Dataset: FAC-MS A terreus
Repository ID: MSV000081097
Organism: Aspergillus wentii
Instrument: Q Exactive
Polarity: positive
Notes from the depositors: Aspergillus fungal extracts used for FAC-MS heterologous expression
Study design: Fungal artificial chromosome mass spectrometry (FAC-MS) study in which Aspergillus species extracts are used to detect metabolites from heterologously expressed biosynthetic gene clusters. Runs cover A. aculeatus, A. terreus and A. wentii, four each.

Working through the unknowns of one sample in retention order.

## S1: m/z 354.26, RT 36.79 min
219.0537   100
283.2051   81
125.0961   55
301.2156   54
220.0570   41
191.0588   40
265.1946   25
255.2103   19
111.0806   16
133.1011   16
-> Fragments with one fitting formula: 133.1011 C10H13+, 125.0961 C8H13O+, 111.0806 C7H11O+. No confident formula. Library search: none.

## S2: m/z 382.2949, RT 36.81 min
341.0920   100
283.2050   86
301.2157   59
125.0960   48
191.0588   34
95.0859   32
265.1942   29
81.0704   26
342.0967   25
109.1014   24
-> Fragments with one fitting formula: 125.0960 C8H13O+, 109.1014 C8H13+. No confident formula. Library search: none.

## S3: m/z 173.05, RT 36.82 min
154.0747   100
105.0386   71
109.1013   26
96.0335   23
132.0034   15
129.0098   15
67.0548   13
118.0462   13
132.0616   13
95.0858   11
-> Fragments with one fitting formula: 95.0858 C7H11+. No confident formula. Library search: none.
